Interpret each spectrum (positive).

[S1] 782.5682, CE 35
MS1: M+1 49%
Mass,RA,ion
347.9023,88,
437.1979,51,
475.4078,82,
502.4138,1000,
507.5071,88,
520.4578,429,
543.4029,180,
563.5596,96,
599.5145,146,C36H72O4P+
613.6905,61,
645.0574,67,
675.3499,103,
690.7261,79,
692.2792,67,
733.1838,103,
763.1777,132,
764.7961,195,
Result: Ion formula probably C44H81NO8P+. Likely class: Glycerophospholipids. RT 77.3 min.

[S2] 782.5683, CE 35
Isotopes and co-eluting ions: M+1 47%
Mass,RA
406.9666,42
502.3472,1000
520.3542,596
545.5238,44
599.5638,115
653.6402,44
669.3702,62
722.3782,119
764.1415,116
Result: Ion formula probably C44H81NO8P+. This scan alone may not settle the call. RT 77.3 min.

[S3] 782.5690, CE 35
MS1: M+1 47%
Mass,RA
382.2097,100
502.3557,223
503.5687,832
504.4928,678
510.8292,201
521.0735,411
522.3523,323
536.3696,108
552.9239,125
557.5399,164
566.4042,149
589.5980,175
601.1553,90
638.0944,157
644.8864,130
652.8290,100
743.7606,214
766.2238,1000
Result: Ion formula probably C44H81NO8P+. RT 77.7 min.

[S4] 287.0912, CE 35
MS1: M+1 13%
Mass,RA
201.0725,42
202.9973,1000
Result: Ion formula probably C16H15O5+. This scan alone may not settle the call. RT 77.3 min.
Chance of each structure for C16H14O5 [M+H]+: Oxypeucedanin, CC1(C)OC1COc1c2ccoc2cc2oc(=O)ccc12 (0.21); Pabulenol, C=C(C)C(O)COc1c2ccoc2cc2oc(=O)ccc12 (0.03); other (0.76)

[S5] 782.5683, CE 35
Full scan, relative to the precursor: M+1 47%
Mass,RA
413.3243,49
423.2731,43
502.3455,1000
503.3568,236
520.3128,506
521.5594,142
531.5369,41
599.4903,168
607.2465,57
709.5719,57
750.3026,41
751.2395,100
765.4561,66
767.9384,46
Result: Ion formula probably C44H81NO8P+. This scan alone may not settle the call. RT 77.3 min.

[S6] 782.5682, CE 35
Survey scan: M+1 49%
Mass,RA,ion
403.0359,42,
444.2533,55,
483.5617,52,
502.4158,1000,
503.5377,222,
520.3040,731,C25H47NO8P+
521.6399,216,
581.5834,67,
599.7383,81,
651.3621,77,
736.9726,42,
755.6476,77,
Result: A weak lead: PC 36:4, C44H80NO8P, [M+H]+. This scan alone may not settle the call. RT 77.3 min.

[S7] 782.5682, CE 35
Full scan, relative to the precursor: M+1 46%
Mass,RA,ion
324.6665,158,
339.1874,310,
439.4771,192,
503.3015,677,C25H46NO7P+•
504.3719,1000,C31H53O3P+•
518.4839,167,
520.4766,645,
521.4977,507,C37H63N+•
522.5662,483,
562.3881,469,C29H57NO7P+
600.7709,350,
601.3878,186,C32H58O8P+
606.8873,182,
654.6007,151,
693.2170,293,
749.5929,167,
752.1781,271,
765.9283,420,
Result: A weak lead: PC 36:4, C44H80NO8P, [M+H]+. RT 77.2 min.

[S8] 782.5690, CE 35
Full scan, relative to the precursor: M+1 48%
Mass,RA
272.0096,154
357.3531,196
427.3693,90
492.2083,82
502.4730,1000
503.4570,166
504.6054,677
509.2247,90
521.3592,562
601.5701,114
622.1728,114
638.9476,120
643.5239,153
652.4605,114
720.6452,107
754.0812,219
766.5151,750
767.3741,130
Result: Likely the lipid PC 36:4 (C44H80NO8P, [M+H]+). RT 77.6 min.

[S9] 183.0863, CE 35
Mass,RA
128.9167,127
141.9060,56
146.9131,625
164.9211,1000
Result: Ion formula probably C6H15O6+. Much of the strong signal is not assigned to this ion. RT 77.4 min.

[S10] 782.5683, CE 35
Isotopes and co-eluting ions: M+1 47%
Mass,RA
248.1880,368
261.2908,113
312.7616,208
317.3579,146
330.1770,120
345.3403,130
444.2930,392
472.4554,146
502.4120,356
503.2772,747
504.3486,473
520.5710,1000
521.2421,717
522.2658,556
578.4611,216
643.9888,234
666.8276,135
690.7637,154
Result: Ion formula probably C44H81NO8P+. This scan alone may not settle the call. RT 77.3 min.

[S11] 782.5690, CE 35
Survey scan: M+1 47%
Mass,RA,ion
444.4421,56,C27H58NO3+
502.4534,1000,
503.5385,56,
519.4131,62,
520.3806,435,
521.3618,123,C27H54O7P+
599.5289,50,
600.2850,110,
708.8842,87,
Result: Likely the lipid PC 36:4 (C44H80NO8P, [M+H]+). RT 77.7 min.

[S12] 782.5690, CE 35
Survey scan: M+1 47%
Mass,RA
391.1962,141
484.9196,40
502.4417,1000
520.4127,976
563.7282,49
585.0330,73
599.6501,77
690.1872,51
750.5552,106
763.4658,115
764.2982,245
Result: Ion formula probably C44H81NO8P+. This scan alone may not settle the call. RT 77.7 min.

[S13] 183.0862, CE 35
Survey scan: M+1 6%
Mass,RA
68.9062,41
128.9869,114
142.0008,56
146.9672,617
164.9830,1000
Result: Ion formula probably C6H15O6+. This scan alone may not settle the call. Much of the strong signal is not assigned to this ion. RT 77.5 min.

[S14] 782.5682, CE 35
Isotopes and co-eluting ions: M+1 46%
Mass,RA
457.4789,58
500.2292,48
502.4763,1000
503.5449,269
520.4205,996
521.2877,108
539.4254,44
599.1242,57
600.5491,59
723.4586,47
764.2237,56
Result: A weak lead: PC 36:4, C44H80NO8P, [M+H]+. RT 77.2 min.

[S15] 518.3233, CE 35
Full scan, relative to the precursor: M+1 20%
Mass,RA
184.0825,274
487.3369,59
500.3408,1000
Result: Ion formula probably C26H49NO7P+. This scan alone may not settle the call. Much of the strong signal is not assigned to this ion. RT 77.1 min.

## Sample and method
Listed for the study as a whole: Petroselinum crispum, blank sample
Acquired on: LTQ-FT (Thermo Fisher Scientific)
Run details: organism: Petroselinum crispum; tissue: shoot; treatment: greenhouse grown, 34S labeled; cultivar: Paramount
Data set: LC-MS analysis of parsley
